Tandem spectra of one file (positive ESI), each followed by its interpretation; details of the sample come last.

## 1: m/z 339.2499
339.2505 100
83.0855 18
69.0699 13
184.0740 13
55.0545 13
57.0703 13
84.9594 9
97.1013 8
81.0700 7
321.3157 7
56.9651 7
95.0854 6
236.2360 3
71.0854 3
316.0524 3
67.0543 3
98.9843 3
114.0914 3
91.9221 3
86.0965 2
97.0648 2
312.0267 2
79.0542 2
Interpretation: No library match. No formula scored well. Fragments with one fitting formula: 114.0914 C6H12NO+, 97.1013 C7H13+, 97.0648 C6H9O+, 95.0854 C7H11+, 86.0965 C5H12N+, 83.0855 C6H11+, 81.0700 C6H9+, 79.0542 C6H7+, 71.0854 C5H11+, 69.0699 C5H9+, 67.0543 C5H7+, 57.0703 C4H9+, 55.0545 C4H7+. Observed at 11.9 min.

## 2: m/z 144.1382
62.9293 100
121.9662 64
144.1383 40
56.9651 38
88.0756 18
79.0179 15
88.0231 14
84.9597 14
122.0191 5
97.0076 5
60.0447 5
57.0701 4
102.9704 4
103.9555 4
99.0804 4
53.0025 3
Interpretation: C8H18NO+; most likely C8H17NO as [M+H]+. No structure assigned. Some main peaks are unassigned, so the spectrum may be mixed. Observed at 11.9 min.

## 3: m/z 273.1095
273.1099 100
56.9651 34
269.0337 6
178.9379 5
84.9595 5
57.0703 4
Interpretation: The ion is C14H18NaO4+. Another ion of the same compound would help confirm this. Observed at 11.9 min.

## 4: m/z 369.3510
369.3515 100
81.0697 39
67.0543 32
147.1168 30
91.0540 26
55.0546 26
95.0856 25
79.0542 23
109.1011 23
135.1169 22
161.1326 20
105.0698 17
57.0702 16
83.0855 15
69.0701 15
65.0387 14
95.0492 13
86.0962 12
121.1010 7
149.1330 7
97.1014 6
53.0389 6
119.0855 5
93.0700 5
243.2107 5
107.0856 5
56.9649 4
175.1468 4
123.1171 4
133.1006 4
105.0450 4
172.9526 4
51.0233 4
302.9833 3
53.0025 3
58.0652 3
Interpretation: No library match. No formula scored well. Fragments with one fitting formula: 161.1326 C12H17+, 149.1330 C11H17+, 147.1168 C11H15+, 135.1169 C10H15+, 133.1006 C10H13+, 123.1171 C9H15+, 121.1010 C9H13+, 119.0855 C9H11+, 109.1011 C8H13+, 107.0856 C8H11+, 105.0698 C8H9+, 105.0450 C6H5N2+, 97.1014 C7H13+, 95.0856 C7H11+, 95.0492 C6H7O+, 93.0700 C7H9+, 91.0540 C7H7+, 86.0962 C5H12N+, 83.0855 C6H11+, 81.0697 C6H9+, 79.0542 C6H7+, 69.0701 C5H9+, 67.0543 C5H7+, 65.0387 C5H5+, 58.0652 C3H8N+, 57.0702 C4H9+, 55.0546 C4H7+, 53.0389 C4H5+, 51.0233 C4H3+. Possible markers: 91.0540 (benzyl or tropylium), 86.0962 (leucine or isoleucine immonium). Observed at 11.9 min.

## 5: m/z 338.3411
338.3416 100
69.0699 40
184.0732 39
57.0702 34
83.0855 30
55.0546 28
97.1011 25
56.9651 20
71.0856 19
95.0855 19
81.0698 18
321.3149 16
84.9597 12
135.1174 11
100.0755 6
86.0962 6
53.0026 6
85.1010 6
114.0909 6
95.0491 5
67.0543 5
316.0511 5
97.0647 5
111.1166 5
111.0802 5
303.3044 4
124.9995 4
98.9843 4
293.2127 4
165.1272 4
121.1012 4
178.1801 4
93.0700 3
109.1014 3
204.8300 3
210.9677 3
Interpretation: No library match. No formula scored well. Precursor loses NH3 to 321.3149, H2O + NH3 to 303.3044. Fragments with one fitting formula: 135.1174 C10H15+, 121.1012 C9H13+, 111.1166 C8H15+, 109.1014 C8H13+, 97.1011 C7H13+, 97.0647 C6H9O+, 95.0855 C7H11+, 95.0491 C6H7O+, 93.0700 C7H9+, 86.0962 C5H12N+, 85.1010 C6H13+, 83.0855 C6H11+, 81.0698 C6H9+, 71.0856 C5H11+, 69.0699 C5H9+, 67.0543 C5H7+, 57.0702 C4H9+, 55.0546 C4H7+. Observed at 11.9 min.

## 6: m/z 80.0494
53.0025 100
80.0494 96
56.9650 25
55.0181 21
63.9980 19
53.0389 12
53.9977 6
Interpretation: The ion is C5H6N+. May be an in-source fragment. Some main peaks are unassigned, so the spectrum may be mixed. Observed at 12.0 min.

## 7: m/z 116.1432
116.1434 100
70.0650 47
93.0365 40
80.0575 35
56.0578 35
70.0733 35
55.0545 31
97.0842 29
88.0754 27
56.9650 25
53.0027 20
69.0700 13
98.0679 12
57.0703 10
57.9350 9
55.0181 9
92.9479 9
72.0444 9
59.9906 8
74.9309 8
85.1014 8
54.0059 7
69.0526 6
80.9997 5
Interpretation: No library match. No formula scored well. Precursor loses CH5N to 85.1014, C3H9N to 57.0703. Fragments with one fitting formula: 85.1014 C6H13+, 57.0703 C4H9+. Observed at 12.0 min.

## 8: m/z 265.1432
223.1328 100 C13H19O3+ (loss of C2H2O)
135.0440 31 C8H7O2+
153.0546 14 C8H9O3+
224.1361 13
167.0703 13 C9H11O3+ (loss of C6H10O)
57.0701 8 C4H9+
65.0389 4
121.0284 4
123.0439 4
53.0025 3
137.0597 3
71.0854 2
Interpretation: C15H21O4+; most likely C15H20O4 as [M+H]+. No structure assigned. Observed at 12.0 min.

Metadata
Sample origin: Homo sapiens
Mass spectrometer: Q Exactive
This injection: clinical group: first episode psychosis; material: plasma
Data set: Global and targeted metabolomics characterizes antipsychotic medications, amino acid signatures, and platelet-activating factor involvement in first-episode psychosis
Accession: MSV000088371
